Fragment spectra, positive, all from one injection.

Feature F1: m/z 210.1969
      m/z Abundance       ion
  193.097      14.1
  192.102      10.4
  167.154      54.0 C10H19N2+ (loss of C2H5N)
  164.070       6.6
  153.091       8.3
  151.112       7.4
  141.138      13.7 C8H17N2+ (loss of C4H7N)
  139.123     100.0 C8H15N2+ (loss of C4H9N)
  123.080      13.5
  111.092       8.4 C6H11N2+ (loss of C6H13N)
  111.044      15.7
  100.112      12.8 C6H14N+
   98.096       8.3 C6H12N+
   96.081       8.1 C6H10N+
   81.034       6.9
   80.948      16.8
   72.081      17.5 C4H10N+
   70.065       7.9  C4H8N+
-> Ion formula probably C12H24N3+. Confidence 0.89. Retention time: 4.5 min.

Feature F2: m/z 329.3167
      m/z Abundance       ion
  329.317       6.8 C19H41N2O2+ precursor
  269.267      22.6
  268.264     100.0 C17H34NO+ (loss of C2H7NO)
  132.988       2.1
  109.101       2.1
  106.065       3.0
   98.984      14.5
   95.086       4.2  C7H11+
   81.070       3.1
   80.948       3.0
   74.097       2.4
-> [M+H]+ of C19H40N2O2; a weak lead is N,N-dimethyl-3-(tetradecanoylamino)propan-1-amine oxide, CCCCCCCCCCCCCC(=O)NCCC[N+](C)(C)[O-] or something close to it. Confidence 0.69. Retention time: 4.6 min.
Ranked candidates for C19H40N2O2 [M+H]+: N,N-dimethyl-3-(tetradecanoylamino)propan-1-amine oxide, CCCCCCCCCCCCCC(=O)NCCC[N+](C)(C)[O-] (0.69); not listed (0.31)

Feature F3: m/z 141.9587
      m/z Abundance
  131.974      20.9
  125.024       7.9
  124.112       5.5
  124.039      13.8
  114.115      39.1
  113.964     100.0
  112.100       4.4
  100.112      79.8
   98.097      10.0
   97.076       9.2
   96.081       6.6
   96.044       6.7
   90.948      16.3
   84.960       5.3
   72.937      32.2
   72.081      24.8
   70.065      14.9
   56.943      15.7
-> Reads as inorganic or metal-containing ion. Confidence 0.80. Retention time: 4.6 min.

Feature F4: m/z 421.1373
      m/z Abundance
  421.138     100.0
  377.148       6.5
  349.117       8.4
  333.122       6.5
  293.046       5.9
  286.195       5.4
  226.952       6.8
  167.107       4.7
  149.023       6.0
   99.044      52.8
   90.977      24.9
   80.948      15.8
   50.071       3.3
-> Neutral losses: CO2 to 377.148. By mass alone: 167.107 C10H15O2+, 99.044 C5H7O2+. Retention time: 4.5 min.

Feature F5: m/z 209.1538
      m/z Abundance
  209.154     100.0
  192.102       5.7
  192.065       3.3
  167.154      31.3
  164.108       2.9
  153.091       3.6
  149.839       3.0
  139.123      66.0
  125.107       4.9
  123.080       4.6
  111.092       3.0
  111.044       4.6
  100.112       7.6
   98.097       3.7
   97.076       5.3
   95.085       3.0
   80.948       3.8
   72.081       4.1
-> Ion formula probably C13H21O2+. This scan alone may not settle the call. Retention time: 4.8 min.

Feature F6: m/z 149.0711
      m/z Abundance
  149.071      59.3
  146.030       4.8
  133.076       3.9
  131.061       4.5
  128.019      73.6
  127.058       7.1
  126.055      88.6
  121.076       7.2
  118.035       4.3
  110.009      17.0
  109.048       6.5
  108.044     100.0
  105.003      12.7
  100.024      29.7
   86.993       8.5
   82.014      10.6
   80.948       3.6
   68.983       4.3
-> Ion formula C8H9N2O+; adduct and structure open. Some main peaks are unassigned, so the spectrum may be mixed. Retention time: 4.7 min.

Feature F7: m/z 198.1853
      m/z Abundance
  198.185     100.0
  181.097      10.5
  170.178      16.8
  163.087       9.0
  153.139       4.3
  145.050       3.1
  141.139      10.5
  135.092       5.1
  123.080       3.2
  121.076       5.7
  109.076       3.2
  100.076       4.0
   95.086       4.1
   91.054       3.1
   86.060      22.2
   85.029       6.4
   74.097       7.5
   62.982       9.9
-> C12H24NO+; most likely C12H23NO as [M+H]+. No structure assigned. Retention time: 4.6 min.

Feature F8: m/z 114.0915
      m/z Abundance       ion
  114.091     100.0 C6H12NO+ precursor
   98.097       7.0
   96.081      32.7 C6H10N+ (loss of H2O)
   96.045       3.8
   95.061       3.3
   91.893       3.9
   86.084       3.8
   86.060       8.8 C4H8NO+ (loss of C2H4)
   79.055       5.4 C6H7+ (loss of H2O + NH3)
   74.097       9.1
   72.937       3.9
   72.081      67.4 C4H10N+ (loss of C2H2O)
   71.029      10.4
   70.066      37.0 C4H8N+ (loss of C2H4O)
   69.070       3.9 C5H9+ (loss of CH3NO)
   69.034       4.0 C4H5O+ (loss of C2H7N)
   58.066      10.1 C3H8N+ (loss of C3H4O)
   55.055       8.8 C4H7+ (loss of C2H5NO)
-> C6H12NO+; most likely C6H11NO as [M+H]+. No structure assigned. Confidence 0.87. Retention time: 4.6 min.
Ranked candidates for C6H11NO [M+H]+: 3-iminohexan-2-one, CCCC(=N)C(C)=O (0.04); 2-Acetylpyrrolidine, CC(=O)C1CCCN1 (0.04); 5-iminohexan-2-one, CC(=N)CCC(C)=O (0.03); not listed (0.89)

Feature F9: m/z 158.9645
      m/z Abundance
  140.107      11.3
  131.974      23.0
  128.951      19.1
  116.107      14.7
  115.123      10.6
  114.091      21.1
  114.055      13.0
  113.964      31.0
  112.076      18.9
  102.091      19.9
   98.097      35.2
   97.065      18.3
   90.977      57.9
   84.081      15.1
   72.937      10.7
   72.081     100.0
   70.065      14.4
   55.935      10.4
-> Reads as inorganic or metal-containing ion. This scan alone may not settle the call. Confidence 0.78. Retention time: 4.7 min.

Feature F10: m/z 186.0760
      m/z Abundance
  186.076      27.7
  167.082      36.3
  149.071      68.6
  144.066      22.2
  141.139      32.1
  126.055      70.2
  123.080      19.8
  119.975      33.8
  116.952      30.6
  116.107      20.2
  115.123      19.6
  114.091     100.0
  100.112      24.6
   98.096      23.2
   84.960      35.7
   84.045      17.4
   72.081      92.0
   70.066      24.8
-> Ion formula probably C8H12NO4+. Retention time: 4.7 min.

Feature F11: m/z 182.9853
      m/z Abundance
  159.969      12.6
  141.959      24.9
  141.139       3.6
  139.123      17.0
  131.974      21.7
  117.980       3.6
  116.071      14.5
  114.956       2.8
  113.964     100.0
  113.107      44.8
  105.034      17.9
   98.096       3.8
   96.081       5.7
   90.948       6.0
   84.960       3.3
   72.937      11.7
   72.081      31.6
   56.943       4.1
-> Reads as inorganic or metal-containing ion. Confidence 0.80. Retention time: 4.5 min.

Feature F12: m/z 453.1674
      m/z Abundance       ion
  453.168     100.0 C24H30KO6+ precursor
  380.838       5.3
  267.121       6.6
  239.149      26.7 C10H23O6+
  170.984       5.1
  133.086      17.2
  120.942       5.2
   97.101       4.8  C7H13+
   89.060      23.7
   72.903       5.7
-> Ion formula probably C24H30KO6+. Another ion of the same compound would help confirm this. Confidence 0.61. Retention time: 4.6 min.

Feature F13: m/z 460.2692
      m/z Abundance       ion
  281.139       2.9
  263.128       2.9
  136.084       2.0
  135.081      25.8 C9H11O+
  133.065      14.8  C9H9O+
  129.055       2.5
  120.089       6.6
  119.086     100.0  C9H11+
  107.086       6.0  C8H11+
   69.034       4.4  C4H5O+
-> C26H38NO6+; most likely C26H34O6 as [M+NH4]+. No structure assigned. This scan alone may not settle the call. Confidence 0.76. Retention time: 4.8 min.

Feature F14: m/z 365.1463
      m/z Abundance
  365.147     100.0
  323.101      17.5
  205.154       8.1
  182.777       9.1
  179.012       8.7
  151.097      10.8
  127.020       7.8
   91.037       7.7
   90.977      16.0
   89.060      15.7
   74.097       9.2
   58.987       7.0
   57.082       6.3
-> Ion formula probably C19H22N2NaO4+. Another ion of the same compound would help confirm this. Retention time: 4.7 min.

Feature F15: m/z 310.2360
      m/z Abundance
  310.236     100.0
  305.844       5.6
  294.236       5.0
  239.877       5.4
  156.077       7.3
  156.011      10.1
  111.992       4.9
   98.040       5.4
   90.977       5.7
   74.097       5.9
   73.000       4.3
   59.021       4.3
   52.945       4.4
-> Ion formula C16H33NNaO3+; adduct and structure open. Another ion of the same compound would help confirm this. Retention time: 4.6 min.

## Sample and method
Organism or sample type: Homo sapiens
Mass spectrometer: Q Exactive
Study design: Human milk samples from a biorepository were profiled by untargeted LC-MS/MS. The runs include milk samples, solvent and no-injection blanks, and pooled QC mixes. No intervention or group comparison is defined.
This injection: material: human milk
Accession: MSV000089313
